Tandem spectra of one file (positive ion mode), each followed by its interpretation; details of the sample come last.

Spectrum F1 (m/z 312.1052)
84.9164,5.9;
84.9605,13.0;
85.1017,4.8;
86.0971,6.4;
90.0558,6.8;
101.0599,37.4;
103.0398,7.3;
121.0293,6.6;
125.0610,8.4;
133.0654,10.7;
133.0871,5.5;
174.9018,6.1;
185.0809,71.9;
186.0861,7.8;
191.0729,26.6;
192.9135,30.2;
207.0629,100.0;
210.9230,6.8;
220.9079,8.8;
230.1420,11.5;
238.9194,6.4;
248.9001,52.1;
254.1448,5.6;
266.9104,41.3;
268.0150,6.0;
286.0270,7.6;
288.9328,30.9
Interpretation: Low-mass fragments fit 103.0398 C4H7O3+, 90.0558 C3H8NO2+, 86.0971 C5H12N+. RT = 1.8 min

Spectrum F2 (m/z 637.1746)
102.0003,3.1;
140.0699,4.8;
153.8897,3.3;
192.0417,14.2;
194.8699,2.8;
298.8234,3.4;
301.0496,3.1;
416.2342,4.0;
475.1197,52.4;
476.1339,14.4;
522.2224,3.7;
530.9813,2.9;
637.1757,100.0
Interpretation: Ion formula probably C27H34NaO16+. Confidence 0.79. RT = 1.8 min.
Peak assignments: 637.1757: precursor; 475.1197: C21H24NaO11+ (loss of C6H10O5); 192.0417: C10H8O4+•

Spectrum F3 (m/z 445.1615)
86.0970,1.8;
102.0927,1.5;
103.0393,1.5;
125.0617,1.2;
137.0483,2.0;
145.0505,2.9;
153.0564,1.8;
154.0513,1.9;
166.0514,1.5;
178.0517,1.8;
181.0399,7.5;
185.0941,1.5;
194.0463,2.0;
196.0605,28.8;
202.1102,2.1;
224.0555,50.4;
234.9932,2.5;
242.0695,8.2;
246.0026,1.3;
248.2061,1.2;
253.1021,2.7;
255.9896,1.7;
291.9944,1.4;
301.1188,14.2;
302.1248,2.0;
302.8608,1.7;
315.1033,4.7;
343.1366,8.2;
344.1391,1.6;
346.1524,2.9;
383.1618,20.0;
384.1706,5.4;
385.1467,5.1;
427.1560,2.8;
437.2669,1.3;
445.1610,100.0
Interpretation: Formula candidates: C22H25N2O8+ (score 0.50, explains 87%). RT = 2.0 min

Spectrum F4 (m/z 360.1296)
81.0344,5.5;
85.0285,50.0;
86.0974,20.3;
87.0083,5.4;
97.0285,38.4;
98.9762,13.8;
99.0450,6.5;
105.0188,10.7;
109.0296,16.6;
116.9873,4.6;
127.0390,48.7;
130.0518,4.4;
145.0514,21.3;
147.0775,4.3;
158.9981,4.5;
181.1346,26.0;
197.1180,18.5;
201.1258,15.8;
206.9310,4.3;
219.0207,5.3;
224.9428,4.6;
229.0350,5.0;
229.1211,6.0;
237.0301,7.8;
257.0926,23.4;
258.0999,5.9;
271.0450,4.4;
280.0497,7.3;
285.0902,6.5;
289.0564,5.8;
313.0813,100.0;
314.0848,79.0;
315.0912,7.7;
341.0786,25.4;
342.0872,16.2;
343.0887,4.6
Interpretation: Ion formula C15H22NO9+; adduct and structure open. A better scan would help confirm this. Confidence 0.90. RT = 2.3 min.
Peak assignments: 313.0813: C13H15NO8+•; 289.0564: C11H13O9+ (loss of C4H9N); 271.0450: C11H11O8+ (loss of C4H11NO); 229.0350: C9H9O7+ (loss of C6H13NO2); 197.1180: C11H17O3+ (loss of C4H5NO6); 127.0390: C6H7O3+; 105.0188: C3H5O4+; 99.0450: C5H7O2+; 97.0285: C5H5O2+; 87.0083: C3H3O3+; 85.0285: C4H5O2+; 81.0344: C5H5O+

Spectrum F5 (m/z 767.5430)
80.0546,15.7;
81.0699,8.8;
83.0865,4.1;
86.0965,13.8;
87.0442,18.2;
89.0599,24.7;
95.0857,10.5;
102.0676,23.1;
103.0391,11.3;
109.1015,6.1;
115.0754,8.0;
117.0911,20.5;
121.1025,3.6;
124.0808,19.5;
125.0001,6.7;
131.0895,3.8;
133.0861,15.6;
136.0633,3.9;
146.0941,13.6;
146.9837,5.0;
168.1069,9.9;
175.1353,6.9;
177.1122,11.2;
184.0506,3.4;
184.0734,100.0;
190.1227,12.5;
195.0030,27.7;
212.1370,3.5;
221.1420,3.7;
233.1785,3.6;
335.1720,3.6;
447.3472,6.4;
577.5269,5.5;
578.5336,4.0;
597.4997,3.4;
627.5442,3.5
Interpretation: Low-mass fragments fit 109.1015 C8H13+, 103.0391 C4H7O3+, 95.0857 C7H11+, 89.0599 C4H9O2+, 87.0442 C4H7O2+, 86.0965 C5H12N+, 81.0699 C6H9+. RT = 5.6 min

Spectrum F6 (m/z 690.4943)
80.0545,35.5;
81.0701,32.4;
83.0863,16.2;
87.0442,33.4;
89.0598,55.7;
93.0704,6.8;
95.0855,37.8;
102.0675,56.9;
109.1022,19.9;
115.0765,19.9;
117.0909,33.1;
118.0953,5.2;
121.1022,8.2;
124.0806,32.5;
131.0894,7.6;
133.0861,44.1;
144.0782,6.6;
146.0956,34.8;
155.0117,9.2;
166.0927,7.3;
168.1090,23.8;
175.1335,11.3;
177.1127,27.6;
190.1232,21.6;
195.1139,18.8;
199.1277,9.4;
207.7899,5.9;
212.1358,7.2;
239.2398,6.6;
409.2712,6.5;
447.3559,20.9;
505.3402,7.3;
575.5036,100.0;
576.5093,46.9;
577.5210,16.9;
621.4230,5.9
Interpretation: Low-mass fragments fit 121.1022 C9H13+, 115.0765 C6H11O2+, 109.1022 C8H13+, 95.0855 C7H11+, 93.0704 C7H9+, 89.0598 C4H9O2+, 87.0442 C4H7O2+, 83.0863 C6H11+, 81.0701 C6H9+. RT = 6.8 min

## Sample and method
Species: Zea mays
MS platform: Q-Exactive
Preparation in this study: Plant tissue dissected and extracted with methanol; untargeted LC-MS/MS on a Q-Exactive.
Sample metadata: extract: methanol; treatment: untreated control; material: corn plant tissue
Study: Corn-Bacillus Interaction V
Accession: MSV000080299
